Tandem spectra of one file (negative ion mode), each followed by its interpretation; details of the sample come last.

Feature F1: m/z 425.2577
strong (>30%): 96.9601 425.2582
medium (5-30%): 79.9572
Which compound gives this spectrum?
Tentatively 2-[2-(2-tetradecoxyethoxy)ethoxy]ethyl hydrogen sulfate, CCCCCCCCCCCCCCOCCOCCOCCOS(=O)(=O)O or a related isomer (C20H42O7S, [M-H]-).
Candidates for C20H42O7S [M-H]-, with the chance of each: 51% 2-[2-(2-tetradecoxyethoxy)ethoxy]ethyl hydrogen sulfate, CCCCCCCCCCCCCCOCCOCCOCCOS(=O)(=O)O; 49% not listed

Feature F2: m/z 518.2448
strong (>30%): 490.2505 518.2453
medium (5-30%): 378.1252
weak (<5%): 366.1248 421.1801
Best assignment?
Losses from the precursor: CO to 490.2505. Fragments: 490.2505 C32H32N3O2-, 378.1252 C24H16N3O2-, 366.1248 C23H16N3O2-. Best ion formula, uncertain: C33H32N3O3-.

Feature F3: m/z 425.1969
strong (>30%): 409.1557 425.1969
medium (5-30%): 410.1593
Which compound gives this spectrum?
Ion formula C25H29O6-; adduct and structure open. This scan alone may not settle the call. Much of the strong signal is not assigned to this ion.

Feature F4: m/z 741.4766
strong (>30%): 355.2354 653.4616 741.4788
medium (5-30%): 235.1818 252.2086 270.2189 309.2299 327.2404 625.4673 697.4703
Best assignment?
Formula: undetermined. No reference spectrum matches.

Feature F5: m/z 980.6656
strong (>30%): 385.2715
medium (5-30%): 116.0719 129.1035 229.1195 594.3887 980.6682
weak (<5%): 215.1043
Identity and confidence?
Small ions: 129.1035 C6H13N2O-, 116.0719 C5H10NO2-. Formula: undetermined. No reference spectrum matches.

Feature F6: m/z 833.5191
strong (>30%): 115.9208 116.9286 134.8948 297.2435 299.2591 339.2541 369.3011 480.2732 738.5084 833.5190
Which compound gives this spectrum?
Ion formula C43H78O13P-; adduct and structure open. This scan alone may not settle the call.

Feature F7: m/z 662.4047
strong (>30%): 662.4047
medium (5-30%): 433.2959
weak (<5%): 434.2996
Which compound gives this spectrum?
Likely the lipid PE 28:2;O2 (C33H62NO10P, [M-H]-). This scan alone may not settle the call.

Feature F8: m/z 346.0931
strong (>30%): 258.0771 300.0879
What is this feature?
Losses from the precursor: CH2O2 to 300.0879. Ion formula C17H16NO7-; adduct and structure open.

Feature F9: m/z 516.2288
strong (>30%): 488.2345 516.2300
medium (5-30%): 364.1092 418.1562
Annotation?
Losses from the precursor: CO to 488.2345. Peaks explained: 488.2345 C32H30N3O2-, 418.1562 C27H20N3O2-, 364.1092 C23H14N3O2-. Best ion formula, uncertain: C33H30N3O3-.

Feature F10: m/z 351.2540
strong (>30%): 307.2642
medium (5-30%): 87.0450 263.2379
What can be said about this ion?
Losses from the precursor: CO2 to 307.2642. Fragment formulas: 307.2642 C20H35O2-, 263.2379 C18H31O-, 87.0450 C4H7O2-. Likely formula C21H36O4 ([M-H]-, ion C21H35O4-).

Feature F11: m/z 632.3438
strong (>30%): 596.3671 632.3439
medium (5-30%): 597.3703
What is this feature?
Losses from the precursor: HCl to 596.3671. Likely formula C29H51N5O8 ([M+Cl]-, ion C29H51ClN5O8-). This scan alone may not settle the call.

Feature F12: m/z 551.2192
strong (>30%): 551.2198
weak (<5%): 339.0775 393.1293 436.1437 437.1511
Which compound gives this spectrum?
Best ion formula, uncertain: C33H31N2O6-.

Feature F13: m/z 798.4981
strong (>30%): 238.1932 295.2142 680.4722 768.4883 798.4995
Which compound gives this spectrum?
Losses from the precursor: CH2O to 768.4883. Likely formula C38H69N7O11 ([M-H]-, ion C38H68N7O11-).

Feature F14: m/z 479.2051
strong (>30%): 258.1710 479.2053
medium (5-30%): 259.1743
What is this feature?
Ion formula C21H36O10P-; adduct and structure open. This scan alone may not settle the call.

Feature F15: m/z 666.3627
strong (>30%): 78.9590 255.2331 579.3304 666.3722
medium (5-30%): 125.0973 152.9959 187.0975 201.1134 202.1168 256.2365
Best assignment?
Small ions: 125.0973 C8H13O-. Tentative formulas, best first: C31H57NO12P- (score 0.85, explains 81%). If right, neutral C31H58NO12P, [M-H]-. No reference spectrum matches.

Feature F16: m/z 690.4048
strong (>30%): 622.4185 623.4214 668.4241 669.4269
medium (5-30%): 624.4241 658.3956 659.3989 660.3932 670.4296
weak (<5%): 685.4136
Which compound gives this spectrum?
Best ion formula, uncertain: C33H57N5NaO9-. Another ion of the same compound would help confirm this. Much of the strong signal is not assigned to this ion.

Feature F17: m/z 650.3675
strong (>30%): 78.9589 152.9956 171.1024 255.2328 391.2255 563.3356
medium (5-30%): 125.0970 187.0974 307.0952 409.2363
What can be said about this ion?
Main product ions: 563.3356 C28H52O9P-, 255.2328 C16H31O2-, 78.9589 O3P-. Likely the lipid PS 25:1;O (C31H58NO11P, [M-H]-).

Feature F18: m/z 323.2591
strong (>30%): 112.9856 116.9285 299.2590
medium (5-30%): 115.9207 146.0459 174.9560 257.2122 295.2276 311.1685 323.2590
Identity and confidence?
Losses from the precursor: C2H4 to 295.2276. Ion formula C20H35O3-; adduct and structure open. This scan alone may not settle the call. Much of the strong signal is not assigned to this ion.

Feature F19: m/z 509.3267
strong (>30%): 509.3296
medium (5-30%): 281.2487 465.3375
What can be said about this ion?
Losses from the precursor: CO2 to 465.3375. Best ion formula, uncertain: C32H45O5-.
Candidates for C32H46O5 [M-H]-, with the chance of each: 8% COC(=O)C12CCC(C)(C)CC1C1=CCC3C4(C)C=C(C(=O)O)C(=O)C(C)(C)C4CCC3(C)C1(C)CC2; 5% C=C(C)C1CCC2(C(=O)O)CCC3(C)C(CCC4C5(C)C=C(OC(C)=O)C(=O)C(C)(C)C5CCC43C)C12; 4% C=C(C)C1CCC2(C(=O)OC)CCC3(C)C(CCC4C5(C)C=C(C(=O)O)C(=O)C(C)(C)C5CCC43C)C12; 83% not listed

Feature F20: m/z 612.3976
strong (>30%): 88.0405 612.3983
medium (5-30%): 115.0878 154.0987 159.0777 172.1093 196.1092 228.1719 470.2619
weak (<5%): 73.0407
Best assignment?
Peaks explained: 115.0878 C5H11N2O-, 88.0405 C3H6NO2-. Best ion formula, uncertain: C30H54N5O8-.

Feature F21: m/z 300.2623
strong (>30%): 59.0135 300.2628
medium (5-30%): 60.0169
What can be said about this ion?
Likely formula C18H36O3 ([M-H]-, ion C18H35O3-). What was isolated is the M+1 isotope of that ion.

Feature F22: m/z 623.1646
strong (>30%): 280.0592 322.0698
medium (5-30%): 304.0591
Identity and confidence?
Ion formula C32H28N2NaO10-; adduct and structure open. Another ion of the same compound would help confirm this.

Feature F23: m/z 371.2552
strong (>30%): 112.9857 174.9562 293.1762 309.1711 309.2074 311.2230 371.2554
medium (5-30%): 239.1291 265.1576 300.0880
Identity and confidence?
Ion formula C19H35N2O5-; adduct and structure open. This scan alone may not settle the call.

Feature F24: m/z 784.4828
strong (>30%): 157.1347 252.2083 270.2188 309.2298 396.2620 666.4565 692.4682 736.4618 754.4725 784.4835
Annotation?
Losses from the precursor: CH2O to 754.4725. Assigned ions: 754.4725 C36H64N7O10-, 736.4618 C36H62N7O9-, 309.2298 C16H29N4O2-, 270.2188 C14H28N3O2-, 252.2083 C14H26N3O-, 157.1347 C8H17N2O-. Best ion formula, uncertain: C37H66N7O11-.

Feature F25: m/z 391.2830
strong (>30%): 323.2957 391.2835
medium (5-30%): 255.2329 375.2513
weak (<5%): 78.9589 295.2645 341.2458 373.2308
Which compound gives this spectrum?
Tentatively Docosanedioate, O=C(O)CCCCCCCCCCCCCCCCCCCCC(=O)O or a related isomer (C22H42O4, [M+Na-2H]-). Likely class: Fatty Acyls. Another ion of the same compound would help confirm this.

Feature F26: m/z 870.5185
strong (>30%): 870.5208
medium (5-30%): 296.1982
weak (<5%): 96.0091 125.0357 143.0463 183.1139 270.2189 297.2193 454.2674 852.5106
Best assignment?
Small ions: 143.0463 C5H7N2O3-, 125.0357 C5H5N2O2-, 96.0091 C4H2NO2-. Formula: undetermined. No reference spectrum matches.

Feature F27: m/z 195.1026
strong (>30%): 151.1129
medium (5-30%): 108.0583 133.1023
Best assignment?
Losses from the precursor: CO2 to 151.1129. Fragments: 151.1129 C10H15O-, 133.1023 C10H13-. Likely formula C11H16O3 ([M-H]-, ion C11H15O3-).

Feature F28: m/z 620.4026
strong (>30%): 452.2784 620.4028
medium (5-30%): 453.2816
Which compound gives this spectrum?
Likely formula C32H55N5O7 ([M-H]-, ion C32H54N5O7-). This scan alone may not settle the call.

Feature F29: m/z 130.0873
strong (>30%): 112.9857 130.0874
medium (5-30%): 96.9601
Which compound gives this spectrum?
Best ion formula, uncertain: C6H12NO2-. Much of the strong signal is not assigned to this ion.

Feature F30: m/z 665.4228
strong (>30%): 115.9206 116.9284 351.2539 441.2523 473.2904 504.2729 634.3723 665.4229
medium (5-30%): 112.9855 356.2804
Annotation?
A weak lead: PC 25:1;O2, C33H64NO10P, [M-H]-. What was isolated is the M+1 isotope of that ion.

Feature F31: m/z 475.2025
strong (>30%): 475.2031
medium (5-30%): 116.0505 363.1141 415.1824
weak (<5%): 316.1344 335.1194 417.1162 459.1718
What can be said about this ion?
Losses from the precursor: C2H4O2 to 415.1824. Best ion formula, uncertain: C31H27N2O3-. This scan alone may not settle the call.

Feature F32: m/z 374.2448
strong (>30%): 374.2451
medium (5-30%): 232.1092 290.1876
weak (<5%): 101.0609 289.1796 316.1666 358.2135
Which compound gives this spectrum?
Fragment formulas: 290.1876 C16H24N3O2-, 232.1092 C12H14N3O2-. [M-H]- of C21H33N3O3; best candidate, uncertain: CC(C)(C)C(=O)Nc1cc(NC(=O)C(C)(C)C)cc(NC(=O)C(C)(C)C)c1. Likely class: Benzene and substituted derivatives.
Candidates for C21H33N3O3 [M-H]-, with the chance of each: 65% CC(C)(C)C(=O)Nc1cc(NC(=O)C(C)(C)C)cc(NC(=O)C(C)(C)C)c1; 3% CC(C)(C)C(=O)Nc1ccc(NC(=O)C(C)(C)C)c(NC(=O)C(C)(C)C)c1; 32% not listed

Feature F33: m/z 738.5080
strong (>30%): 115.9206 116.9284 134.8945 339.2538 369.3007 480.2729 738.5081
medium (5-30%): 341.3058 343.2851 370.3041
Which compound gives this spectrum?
[M-H]- of PE 36:4, C41H74NO8P. This scan alone may not settle the call.

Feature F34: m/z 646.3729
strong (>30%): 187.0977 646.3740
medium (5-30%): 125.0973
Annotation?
Best ion formula, uncertain: C32H57NO10P-.
